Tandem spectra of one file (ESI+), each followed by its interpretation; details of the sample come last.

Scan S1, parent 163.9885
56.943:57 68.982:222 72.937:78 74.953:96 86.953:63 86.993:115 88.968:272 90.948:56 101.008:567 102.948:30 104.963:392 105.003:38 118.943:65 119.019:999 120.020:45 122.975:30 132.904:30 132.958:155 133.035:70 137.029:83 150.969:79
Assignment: Likely inorganic or metal-containing ion. RT = 15.0 min

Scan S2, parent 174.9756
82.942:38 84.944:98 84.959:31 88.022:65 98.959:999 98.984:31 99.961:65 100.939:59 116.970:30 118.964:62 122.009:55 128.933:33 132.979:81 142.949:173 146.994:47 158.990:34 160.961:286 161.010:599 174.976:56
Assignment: Likely inorganic or metal-containing ion. RT = 15.0 min

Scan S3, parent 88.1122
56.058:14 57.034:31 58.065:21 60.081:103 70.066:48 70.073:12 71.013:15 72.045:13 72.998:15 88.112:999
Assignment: Likely formula C5H13N ([M+H]+, ion C5H14N+). RT = 15.0 min

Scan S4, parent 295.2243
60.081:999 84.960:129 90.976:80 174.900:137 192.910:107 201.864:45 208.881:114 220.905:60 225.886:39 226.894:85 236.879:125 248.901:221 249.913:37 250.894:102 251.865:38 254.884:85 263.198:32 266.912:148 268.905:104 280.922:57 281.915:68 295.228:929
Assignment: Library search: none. No confident formula. RT = 15.0 min

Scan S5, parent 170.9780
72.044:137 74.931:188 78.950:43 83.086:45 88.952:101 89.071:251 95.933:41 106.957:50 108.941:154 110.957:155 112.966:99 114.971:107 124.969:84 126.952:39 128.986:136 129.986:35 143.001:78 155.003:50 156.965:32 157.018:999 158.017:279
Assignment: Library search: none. No confident formula. Mass differences fit C2H4O2 to 110.957. RT = 15.0 min

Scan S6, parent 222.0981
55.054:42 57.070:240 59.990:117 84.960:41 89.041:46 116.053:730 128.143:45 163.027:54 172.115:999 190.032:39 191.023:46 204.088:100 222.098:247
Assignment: Tentatively hydroxy N,N-dibutylcarbamodithioate, CCCCN(CCCC)C(=S)SO (C9H19NOS2, [M+H]+). Likely class: Organonitrogen compounds. RT = 15.0 min.
Possible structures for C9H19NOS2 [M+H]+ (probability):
- 59% hydroxy N,N-dibutylcarbamodithioate, CCCCN(CCCC)C(=S)SO
- 41% not listed
Peak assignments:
- m/z 55.054 C4H7+
- m/z 57.070 C4H9+
- m/z 59.990 CH2NS+
- m/z 89.041 C4H9S+
- m/z 116.053 C5H10NS+
- m/z 128.143 C8H18N+ (CH2OS2 lost)
- m/z 172.115 C9H18NS+ (H2OS lost)
- m/z 204.088 C9H18NS2+ (H2O lost)
- m/z 222.098 C9H20NOS2+ (precursor)

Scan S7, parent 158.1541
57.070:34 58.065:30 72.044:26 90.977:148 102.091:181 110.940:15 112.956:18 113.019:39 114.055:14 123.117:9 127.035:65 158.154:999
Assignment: Best ion formula, uncertain: C9H20NO+. RT = 15.0 min.
Peak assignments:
- m/z 57.070 C4H9+
- m/z 58.065 C3H8N+
- m/z 72.044 C3H6NO+ (C6H14 lost)
- m/z 102.091 C5H12NO+ (C4H8 lost)
- m/z 123.117 C9H15+ (H2O + NH3 lost)
- m/z 158.154 C9H20NO+ (precursor)

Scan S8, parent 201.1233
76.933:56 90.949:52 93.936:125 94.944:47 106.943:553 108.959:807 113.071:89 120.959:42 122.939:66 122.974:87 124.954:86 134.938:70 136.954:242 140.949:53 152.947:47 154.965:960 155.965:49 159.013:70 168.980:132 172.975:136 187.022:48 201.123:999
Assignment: Likely inorganic or metal-containing ion. RT = 15.0 min

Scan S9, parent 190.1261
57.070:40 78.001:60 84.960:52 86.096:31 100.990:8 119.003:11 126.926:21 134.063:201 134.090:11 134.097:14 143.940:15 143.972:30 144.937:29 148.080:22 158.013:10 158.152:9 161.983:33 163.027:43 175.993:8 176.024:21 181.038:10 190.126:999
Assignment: Best ion formula, uncertain: C9H20NOS+. RT = 15.0 min.
Peak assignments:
- m/z 57.070 C4H9+
- m/z 78.001 CH4NOS+
- m/z 86.096 C5H12N+
- m/z 134.063 C5H12NOS+ (C4H8 lost)
- m/z 148.080 C6H14NOS+ (C3H6 lost)
- m/z 190.126 C9H20NOS+ (precursor)

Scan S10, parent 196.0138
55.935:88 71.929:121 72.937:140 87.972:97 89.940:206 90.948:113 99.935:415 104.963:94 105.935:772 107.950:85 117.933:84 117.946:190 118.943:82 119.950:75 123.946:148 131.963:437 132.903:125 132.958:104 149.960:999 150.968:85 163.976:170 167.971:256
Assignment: Likely inorganic or metal-containing ion. RT = 15.0 min

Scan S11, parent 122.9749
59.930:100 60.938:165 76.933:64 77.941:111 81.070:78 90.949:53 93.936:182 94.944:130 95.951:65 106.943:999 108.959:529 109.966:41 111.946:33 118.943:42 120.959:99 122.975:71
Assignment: Likely inorganic or metal-containing ion. RT = 15.0 min

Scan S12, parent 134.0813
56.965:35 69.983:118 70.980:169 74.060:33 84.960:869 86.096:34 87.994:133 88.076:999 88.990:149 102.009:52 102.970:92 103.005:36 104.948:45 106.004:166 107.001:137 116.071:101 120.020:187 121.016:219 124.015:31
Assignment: Likely formula C5H11NO3 ([M+H]+, ion C5H12NO3+). Some main peaks are unassigned, so the spectrum may be mixed. RT = 15.0 min

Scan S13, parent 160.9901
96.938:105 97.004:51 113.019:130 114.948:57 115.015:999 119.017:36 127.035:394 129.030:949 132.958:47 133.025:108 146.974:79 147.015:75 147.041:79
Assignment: Probably not a sample metabolite as such: magnesium adduct ion, MgC7H5OS+. RT = 15.0 min

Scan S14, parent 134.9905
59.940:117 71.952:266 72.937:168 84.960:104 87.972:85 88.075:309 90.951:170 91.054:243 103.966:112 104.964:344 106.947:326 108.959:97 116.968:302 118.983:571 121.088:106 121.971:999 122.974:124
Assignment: Likely inorganic or metal-containing ion. RT = 15.0 min

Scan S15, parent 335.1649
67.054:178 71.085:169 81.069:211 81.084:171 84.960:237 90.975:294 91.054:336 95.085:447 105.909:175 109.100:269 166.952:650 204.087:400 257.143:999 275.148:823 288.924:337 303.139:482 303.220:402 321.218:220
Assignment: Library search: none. No confident formula. Mass differences fit CH4O to 303.139. RT = 15.0 min

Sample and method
Species: Mus musculus
MS platform: Q Exactive HF
Sample: material: pancreatic islets
Study: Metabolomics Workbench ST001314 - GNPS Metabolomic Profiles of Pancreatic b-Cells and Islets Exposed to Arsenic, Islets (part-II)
Tags: GNPS, Metabolomics, Metabolomics Workbench
